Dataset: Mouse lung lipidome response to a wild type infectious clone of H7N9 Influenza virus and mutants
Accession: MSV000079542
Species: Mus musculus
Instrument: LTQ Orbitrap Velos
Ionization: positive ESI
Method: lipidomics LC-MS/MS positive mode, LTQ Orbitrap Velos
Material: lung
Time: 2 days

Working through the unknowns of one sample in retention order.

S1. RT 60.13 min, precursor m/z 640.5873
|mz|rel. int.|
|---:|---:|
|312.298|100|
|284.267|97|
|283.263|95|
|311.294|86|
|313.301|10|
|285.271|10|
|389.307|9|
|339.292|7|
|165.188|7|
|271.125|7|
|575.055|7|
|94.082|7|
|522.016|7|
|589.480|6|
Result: Ion formula C39H78NO5+; adduct and structure open.

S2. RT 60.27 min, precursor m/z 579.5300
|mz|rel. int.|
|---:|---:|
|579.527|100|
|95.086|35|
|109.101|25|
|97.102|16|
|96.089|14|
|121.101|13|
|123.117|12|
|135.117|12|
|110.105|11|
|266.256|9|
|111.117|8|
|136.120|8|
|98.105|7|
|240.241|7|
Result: Fragments with one fitting formula: 135.117 C10H15+, 123.117 C9H15+, 121.101 C9H13+, 111.117 C8H15+, 109.101 C8H13+, 97.102 C7H13+, 95.086 C7H11+. Formula: undetermined. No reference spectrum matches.

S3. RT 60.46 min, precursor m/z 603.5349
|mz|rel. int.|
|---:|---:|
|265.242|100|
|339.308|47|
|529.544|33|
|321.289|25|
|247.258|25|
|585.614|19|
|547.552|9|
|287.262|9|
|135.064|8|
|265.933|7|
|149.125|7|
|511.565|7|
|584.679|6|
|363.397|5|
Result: Tentative composition C39H71O4+. Much of the strong signal is not assigned to this ion.

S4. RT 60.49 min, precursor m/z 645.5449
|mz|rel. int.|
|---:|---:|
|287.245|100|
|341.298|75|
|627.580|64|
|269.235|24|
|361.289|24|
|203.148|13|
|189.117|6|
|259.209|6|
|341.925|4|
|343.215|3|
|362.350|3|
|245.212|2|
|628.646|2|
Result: Ion formula C41H73O5+; adduct and structure open. This scan alone may not settle the call. Much of the strong signal is not assigned to this ion.

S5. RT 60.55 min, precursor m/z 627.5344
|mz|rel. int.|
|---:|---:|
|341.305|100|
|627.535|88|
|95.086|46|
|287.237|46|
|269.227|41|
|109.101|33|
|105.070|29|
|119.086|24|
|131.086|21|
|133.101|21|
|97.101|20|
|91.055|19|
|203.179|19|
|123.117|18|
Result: Tentative composition C41H71O4+.
Peak assignments: 627.535 C41H71O4+ precursor; 341.305 C21H41O3+; 287.237 C20H31O+; 269.227 C20H29+; 203.179 C15H23+; 133.101 C10H13+; 131.086 C10H11+; 123.117 C9H15+; 119.086 C9H11+; 109.101 C8H13+; 105.070 C8H9+; 97.101 C7H13+; 95.086 C7H11+; 91.055 C7H7+

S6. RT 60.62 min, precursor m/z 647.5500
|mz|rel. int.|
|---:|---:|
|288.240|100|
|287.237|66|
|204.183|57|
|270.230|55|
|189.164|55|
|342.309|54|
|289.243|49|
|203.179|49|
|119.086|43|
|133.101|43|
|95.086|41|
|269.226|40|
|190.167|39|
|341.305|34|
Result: Tentative composition C41H73O5+. What was isolated is the M+2 isotope of that ion. Estimated probability 0.68.

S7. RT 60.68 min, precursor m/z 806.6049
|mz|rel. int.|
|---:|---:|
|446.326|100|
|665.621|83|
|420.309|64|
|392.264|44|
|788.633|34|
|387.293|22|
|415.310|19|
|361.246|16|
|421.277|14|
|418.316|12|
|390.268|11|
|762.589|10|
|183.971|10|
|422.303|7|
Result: Tentative composition C47H85NO7P+. This scan alone may not settle the call. Estimated probability 0.85.
Peak assignments: 665.621 C46H81O2+; 446.326 C27H44NO4+; 422.303 C21H45NO5P+; 421.277 C31H35N+•; 415.310 C26H41NO3+•; 387.293 C28H37N+•

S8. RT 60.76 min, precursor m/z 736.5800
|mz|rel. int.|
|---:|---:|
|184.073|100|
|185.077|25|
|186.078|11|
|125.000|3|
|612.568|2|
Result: A weak lead: PC O-32:0;O, C40H82NO8P, [M+H]+. Estimated probability 0.83.
Peak assignments: 184.073 C5H15NO4P+

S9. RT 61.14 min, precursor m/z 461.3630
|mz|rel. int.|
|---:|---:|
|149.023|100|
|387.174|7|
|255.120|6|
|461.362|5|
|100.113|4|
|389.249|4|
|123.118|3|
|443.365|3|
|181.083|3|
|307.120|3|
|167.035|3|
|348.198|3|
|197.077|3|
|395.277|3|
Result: Tentative composition C29H49O4+. Another ion of the same compound would help confirm this. Estimated probability 0.62.
Peak assignments: 461.362 C29H49O4+ precursor; 149.023 C8H5O3+

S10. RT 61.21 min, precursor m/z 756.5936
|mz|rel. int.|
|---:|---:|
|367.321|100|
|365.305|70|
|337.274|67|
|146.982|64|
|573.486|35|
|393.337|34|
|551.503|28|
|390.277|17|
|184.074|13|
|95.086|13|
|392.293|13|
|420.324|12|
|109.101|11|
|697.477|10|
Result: Tentative composition C43H83NO7P+. Estimated probability 0.69.
Peak assignments: 573.486 C37H65O4+; 551.503 C35H67O4+; 420.324 C22H47NO4P+; 393.337 C25H45O3+; 392.293 C20H43NO4P+; 390.277 C20H41NO4P+; 367.321 C23H43O3+; 365.305 C23H41O3+; 337.274 C21H37O3+; 184.074 C5H15NO4P+; 109.101 C8H13+; 95.086 C7H11+

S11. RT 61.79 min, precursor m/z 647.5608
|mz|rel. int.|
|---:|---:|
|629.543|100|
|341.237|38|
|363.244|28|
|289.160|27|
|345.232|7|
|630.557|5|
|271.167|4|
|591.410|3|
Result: Tentative composition C41H75O5+.

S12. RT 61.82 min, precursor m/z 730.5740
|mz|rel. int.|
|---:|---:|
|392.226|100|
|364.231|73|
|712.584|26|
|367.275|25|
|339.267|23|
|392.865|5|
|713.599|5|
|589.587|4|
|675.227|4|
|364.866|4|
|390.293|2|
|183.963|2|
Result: Tentative composition C41H81NO7P+.

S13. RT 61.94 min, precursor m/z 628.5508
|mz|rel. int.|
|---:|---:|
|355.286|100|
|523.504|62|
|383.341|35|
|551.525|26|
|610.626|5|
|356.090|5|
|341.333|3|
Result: Tentative composition C37H74NO6+. Likely class: Glycerolipids. Estimated probability 0.81.
Peak assignments: 355.286 C21H39O4+

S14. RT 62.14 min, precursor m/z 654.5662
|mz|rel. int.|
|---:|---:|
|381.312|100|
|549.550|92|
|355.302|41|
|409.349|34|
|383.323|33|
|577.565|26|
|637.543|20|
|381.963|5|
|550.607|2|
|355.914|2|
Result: Ion formula C39H76NO6+; adduct and structure open. This scan alone may not settle the call.

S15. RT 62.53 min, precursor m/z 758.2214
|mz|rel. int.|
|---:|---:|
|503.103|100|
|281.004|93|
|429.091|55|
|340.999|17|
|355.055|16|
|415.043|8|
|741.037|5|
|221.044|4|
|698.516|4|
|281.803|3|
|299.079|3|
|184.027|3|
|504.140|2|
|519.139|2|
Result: Likely siloxane background ion. This scan alone may not settle the call. Estimated probability 0.93.
